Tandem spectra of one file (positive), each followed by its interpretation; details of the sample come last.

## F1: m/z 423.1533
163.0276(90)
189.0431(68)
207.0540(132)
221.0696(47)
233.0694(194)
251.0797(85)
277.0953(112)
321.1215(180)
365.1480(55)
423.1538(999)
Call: Likely metal adduct ion. Confidence 0.51. Eluted at 145 s.

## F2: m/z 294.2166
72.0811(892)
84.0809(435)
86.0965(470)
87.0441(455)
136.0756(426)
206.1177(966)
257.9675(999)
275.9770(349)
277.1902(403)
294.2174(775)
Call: Ion C16H28N3O2+, likely [M+H]+ of C16H27N3O2; structure open. This scan alone may not settle the call. Confidence 0.84. Eluted at 143 s.
Structure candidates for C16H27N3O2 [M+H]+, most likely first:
  NCCCCNCCCNC(=O)CCc1ccc(O)cc1 (in silico): 0.15
  NCCCNCCCCNC(=O)CCc1ccc(O)cc1 (in silico): 0.04
  not listed: 0.81
Fragment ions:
  72.0811 = C4H10N+
  84.0809 = C5H10N+
  86.0965 = C5H12N+
  87.0441 = C4H7O2+
  136.0756 = C8H10NO+
  206.1177 = C12H16NO2+
  277.1902 = C16H25N2O2+
  294.2174 = C16H28N3O2+ precursor

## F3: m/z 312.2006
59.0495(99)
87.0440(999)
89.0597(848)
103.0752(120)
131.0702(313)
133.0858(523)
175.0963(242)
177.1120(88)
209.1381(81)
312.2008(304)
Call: Ion C13H30NO7+, likely [M+NH4]+ of C13H26O7; structure open. Confidence 0.80. Eluted at 147 s.
Structure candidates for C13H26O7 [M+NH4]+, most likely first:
  COCCOCCOCCOCCOCCC(=O)OC: 0.29
  OCCOCCOCCOCCOCCOCC1CO1: 0.04
  COCCOCCOCCOCCOCCOCC=O: 0.04
  not listed: 0.63
Fragment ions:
  59.0495 = C3H7O+
  87.0440 = C4H7O2+
  89.0597 = C4H9O2+
  103.0752 = C5H11O2+
  131.0702 = C6H11O3+
  177.1120 = C8H17O4+
  209.1381 = C9H21O5+
  312.2008 = C13H30NO7+ precursor

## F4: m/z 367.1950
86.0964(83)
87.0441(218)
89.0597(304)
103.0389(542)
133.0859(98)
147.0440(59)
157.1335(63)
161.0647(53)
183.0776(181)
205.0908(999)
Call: Composition C16H31O9+; not identified further. This scan alone may not settle the call. Eluted at 143 s.

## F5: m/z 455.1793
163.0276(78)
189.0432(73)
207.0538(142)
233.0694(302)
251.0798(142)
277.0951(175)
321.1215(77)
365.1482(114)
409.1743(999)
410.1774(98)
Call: Likely metal adduct ion. Confidence 0.56. Eluted at 145 s.

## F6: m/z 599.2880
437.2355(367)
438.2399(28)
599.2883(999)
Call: Ion C24H48NaO15+, likely [M+Na]+ of C24H48O15; structure open. Class: Organooxygen compounds. This ion alone may not settle the call. Confidence 0.92. Eluted at 148 s.
Fragment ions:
  437.2355 = C18H38NaO10+
  599.2883 = C24H48NaO15+ precursor

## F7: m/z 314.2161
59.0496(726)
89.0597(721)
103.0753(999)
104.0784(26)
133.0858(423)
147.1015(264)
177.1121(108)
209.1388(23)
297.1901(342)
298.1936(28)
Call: [M+NH4]+ of C13H28O7, probably hexaethylene glycol monomethyl ether, COCCOCCOCCOCCOCCOCCO. Class: Organooxygen compounds. Confidence 0.78. Eluted at 143 s.
Structure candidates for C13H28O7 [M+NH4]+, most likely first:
  hexaethylene glycol monomethyl ether, COCCOCCOCCOCCOCCOCCO: 0.78
  not listed: 0.22
Fragment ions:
  59.0496 = C3H7O+
  89.0597 = C4H9O2+
  103.0753 = C5H11O2+ from *CCOCCOC
  147.1015 = C7H15O3+ from *CCOCCOCCOC
  297.1901 = C13H29O7+

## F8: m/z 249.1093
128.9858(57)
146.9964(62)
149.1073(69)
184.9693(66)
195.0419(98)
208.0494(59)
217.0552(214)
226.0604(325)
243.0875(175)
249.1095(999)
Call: Tentative composition C12H18NaO4+. This ion alone may not settle the call. Eluted at 147 s.

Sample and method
Sample origin: Homo sapiens
Acquired on: Q Exactive
Study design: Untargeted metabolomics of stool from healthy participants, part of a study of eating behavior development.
Method: C18 RP-UHPLC, Q Exactive, positive mode
Material: stool
Extract: ethanol-water (9:1)
Clinical group: healthy
Dataset: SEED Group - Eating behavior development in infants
Tags: Metabolomics
Accession: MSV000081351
